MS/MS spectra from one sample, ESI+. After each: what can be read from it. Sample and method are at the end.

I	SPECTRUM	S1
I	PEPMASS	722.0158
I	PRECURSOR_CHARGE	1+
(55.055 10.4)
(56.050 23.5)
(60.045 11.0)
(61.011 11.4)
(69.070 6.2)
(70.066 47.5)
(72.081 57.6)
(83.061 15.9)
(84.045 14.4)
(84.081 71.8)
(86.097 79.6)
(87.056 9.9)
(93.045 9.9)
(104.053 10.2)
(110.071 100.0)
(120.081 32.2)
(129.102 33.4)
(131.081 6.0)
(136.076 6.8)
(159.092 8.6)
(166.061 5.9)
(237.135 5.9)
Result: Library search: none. No formula scored well. Fragments with one fitting formula: 159.092 C10H11N2+, 131.081 C5H11N2O2+, 120.081 C8H10N+, 110.071 C5H8N3+, 93.045 C5H5N2+, 87.056 C3H7N2O+, 86.097 C5H12N+, 84.081 C5H10N+, 84.045 C4H6NO+, 83.061 C4H7N2+, 72.081 C4H10N+, 70.066 C4H8N+, 69.070 C5H9+, 60.045 C2H6NO+, 56.050 C3H6N+, 55.055 C4H7+. It comes off at 360 s.

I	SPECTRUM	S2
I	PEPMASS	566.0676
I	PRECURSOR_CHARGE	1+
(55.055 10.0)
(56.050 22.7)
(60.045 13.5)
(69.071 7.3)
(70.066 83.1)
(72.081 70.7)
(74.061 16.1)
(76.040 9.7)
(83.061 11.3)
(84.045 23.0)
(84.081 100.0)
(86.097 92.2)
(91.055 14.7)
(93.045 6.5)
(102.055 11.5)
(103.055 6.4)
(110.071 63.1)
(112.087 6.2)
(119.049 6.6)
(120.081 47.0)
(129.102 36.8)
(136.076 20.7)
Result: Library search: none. No formula scored well. Fragments with one fitting formula: 120.081 C8H10N+, 112.087 C5H10N3+, 110.071 C5H8N3+, 103.055 C8H7+, 102.055 C4H8NO2+, 93.045 C5H5N2+, 91.055 C7H7+, 86.097 C5H12N+, 84.081 C5H10N+, 84.045 C4H6NO+, 83.061 C4H7N2+, 76.040 C2H6NO2+, 74.061 C3H8NO+, 72.081 C4H10N+, 70.066 C4H8N+, 69.071 C5H9+, 60.045 C2H6NO+, 56.050 C3H6N+, 55.055 C4H7+. It comes off at 358 s.

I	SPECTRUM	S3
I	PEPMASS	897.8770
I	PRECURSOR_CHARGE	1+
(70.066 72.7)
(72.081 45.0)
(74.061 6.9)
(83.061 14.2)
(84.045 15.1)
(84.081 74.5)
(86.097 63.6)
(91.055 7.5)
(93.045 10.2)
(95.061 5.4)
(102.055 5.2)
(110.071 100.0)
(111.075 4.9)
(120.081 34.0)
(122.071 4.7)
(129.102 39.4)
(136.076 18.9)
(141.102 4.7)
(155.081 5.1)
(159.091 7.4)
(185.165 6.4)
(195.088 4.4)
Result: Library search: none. No formula scored well. Fragments with one fitting formula: 159.091 C10H11N2+, 120.081 C8H10N+, 110.071 C5H8N3+, 102.055 C4H8NO2+, 95.061 C5H7N2+, 93.045 C5H5N2+, 91.055 C7H7+, 86.097 C5H12N+, 84.081 C5H10N+, 84.045 C4H6NO+, 83.061 C4H7N2+, 74.061 C3H8NO+, 72.081 C4H10N+, 70.066 C4H8N+. It comes off at 357 s.

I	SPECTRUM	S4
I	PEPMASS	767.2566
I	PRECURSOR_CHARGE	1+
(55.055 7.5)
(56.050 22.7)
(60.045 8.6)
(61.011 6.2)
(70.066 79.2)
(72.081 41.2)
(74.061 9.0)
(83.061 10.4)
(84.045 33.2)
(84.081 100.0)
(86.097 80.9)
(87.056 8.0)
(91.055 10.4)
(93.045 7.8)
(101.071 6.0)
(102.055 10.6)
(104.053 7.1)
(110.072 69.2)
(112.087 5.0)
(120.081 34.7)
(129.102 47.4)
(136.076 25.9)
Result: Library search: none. No formula scored well. Fragments with one fitting formula: 120.081 C8H10N+, 112.087 C5H10N3+, 110.072 C5H8N3+, 102.055 C4H8NO2+, 101.071 C4H9N2O+, 93.045 C5H5N2+, 91.055 C7H7+, 87.056 C3H7N2O+, 86.097 C5H12N+, 84.081 C5H10N+, 84.045 C4H6NO+, 83.061 C4H7N2+, 74.061 C3H8NO+, 72.081 C4H10N+, 70.066 C4H8N+, 60.045 C2H6NO+, 56.050 C3H6N+, 55.055 C4H7+. It comes off at 360 s.

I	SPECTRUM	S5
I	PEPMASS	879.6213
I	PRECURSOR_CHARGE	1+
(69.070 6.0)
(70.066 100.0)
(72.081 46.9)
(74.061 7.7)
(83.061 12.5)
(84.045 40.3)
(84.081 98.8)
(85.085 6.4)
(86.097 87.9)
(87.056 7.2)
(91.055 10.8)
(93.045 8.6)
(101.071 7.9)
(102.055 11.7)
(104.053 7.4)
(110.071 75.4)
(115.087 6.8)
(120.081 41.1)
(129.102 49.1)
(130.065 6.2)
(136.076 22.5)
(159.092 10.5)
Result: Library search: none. No formula scored well. Fragments with one fitting formula: 159.092 C10H11N2+, 130.065 C9H8N+, 120.081 C8H10N+, 115.087 C5H11N2O+, 110.071 C5H8N3+, 102.055 C4H8NO2+, 101.071 C4H9N2O+, 93.045 C5H5N2+, 91.055 C7H7+, 87.056 C3H7N2O+, 86.097 C5H12N+, 84.081 C5H10N+, 84.045 C4H6NO+, 83.061 C4H7N2+, 74.061 C3H8NO+, 72.081 C4H10N+, 70.066 C4H8N+, 69.070 C5H9+. It comes off at 358 s.

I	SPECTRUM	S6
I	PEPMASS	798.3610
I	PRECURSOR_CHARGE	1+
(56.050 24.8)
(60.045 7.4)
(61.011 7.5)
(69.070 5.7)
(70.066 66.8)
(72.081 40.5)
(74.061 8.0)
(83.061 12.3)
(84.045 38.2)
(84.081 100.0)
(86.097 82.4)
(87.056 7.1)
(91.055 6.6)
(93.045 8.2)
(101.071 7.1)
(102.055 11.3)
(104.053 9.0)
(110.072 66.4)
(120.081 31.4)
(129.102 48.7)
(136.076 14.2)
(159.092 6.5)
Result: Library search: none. No formula scored well. Fragments with one fitting formula: 159.092 C10H11N2+, 136.076 C8H10NO+, 120.081 C8H10N+, 110.072 C5H8N3+, 102.055 C4H8NO2+, 101.071 C4H9N2O+, 93.045 C5H5N2+, 91.055 C7H7+, 87.056 C3H7N2O+, 86.097 C5H12N+, 84.081 C5H10N+, 84.045 C4H6NO+, 83.061 C4H7N2+, 74.061 C3H8NO+, 72.081 C4H10N+, 70.066 C4H8N+, 69.070 C5H9+, 60.045 C2H6NO+, 56.050 C3H6N+. It comes off at 358 s.

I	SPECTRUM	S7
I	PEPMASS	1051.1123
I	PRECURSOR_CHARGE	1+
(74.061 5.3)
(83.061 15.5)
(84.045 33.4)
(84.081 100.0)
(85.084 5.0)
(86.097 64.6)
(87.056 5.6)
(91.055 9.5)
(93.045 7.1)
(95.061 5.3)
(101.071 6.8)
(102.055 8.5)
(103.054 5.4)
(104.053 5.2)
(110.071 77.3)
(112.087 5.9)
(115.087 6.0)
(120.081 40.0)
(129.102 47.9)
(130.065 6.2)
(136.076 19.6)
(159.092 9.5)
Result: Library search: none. No formula scored well. Fragments with one fitting formula: 159.092 C10H11N2+, 130.065 C9H8N+, 120.081 C8H10N+, 115.087 C5H11N2O+, 112.087 C5H10N3+, 110.071 C5H8N3+, 103.054 C8H7+, 102.055 C4H8NO2+, 101.071 C4H9N2O+, 95.061 C5H7N2+, 93.045 C5H5N2+, 91.055 C7H7+, 87.056 C3H7N2O+, 86.097 C5H12N+, 84.081 C5H10N+, 84.045 C4H6NO+, 83.061 C4H7N2+, 74.061 C3H8NO+. It comes off at 356 s.

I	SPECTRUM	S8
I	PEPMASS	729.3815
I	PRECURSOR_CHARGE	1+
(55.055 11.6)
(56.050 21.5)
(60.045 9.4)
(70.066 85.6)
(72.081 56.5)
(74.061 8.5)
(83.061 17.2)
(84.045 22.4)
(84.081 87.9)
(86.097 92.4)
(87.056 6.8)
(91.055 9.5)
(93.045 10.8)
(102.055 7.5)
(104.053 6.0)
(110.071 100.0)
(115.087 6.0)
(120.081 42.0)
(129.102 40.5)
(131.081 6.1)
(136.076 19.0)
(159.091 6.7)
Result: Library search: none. No formula scored well. Fragments with one fitting formula: 159.091 C10H11N2+, 131.081 C5H11N2O2+, 120.081 C8H10N+, 115.087 C5H11N2O+, 110.071 C5H8N3+, 102.055 C4H8NO2+, 93.045 C5H5N2+, 91.055 C7H7+, 87.056 C3H7N2O+, 86.097 C5H12N+, 84.081 C5H10N+, 84.045 C4H6NO+, 83.061 C4H7N2+, 74.061 C3H8NO+, 72.081 C4H10N+, 70.066 C4H8N+, 60.045 C2H6NO+, 56.050 C3H6N+, 55.055 C4H7+. It comes off at 361 s.

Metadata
Organism or sample type: Golden Syrian hamster
Acquired on: Q Exactive Plus
Study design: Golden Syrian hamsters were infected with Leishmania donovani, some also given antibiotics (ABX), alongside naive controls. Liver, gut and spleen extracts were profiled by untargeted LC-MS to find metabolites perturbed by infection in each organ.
Treatment: antibiotics
Material: spleen
Method: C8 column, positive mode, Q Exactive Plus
Health: infected with Leishmania donovani
Data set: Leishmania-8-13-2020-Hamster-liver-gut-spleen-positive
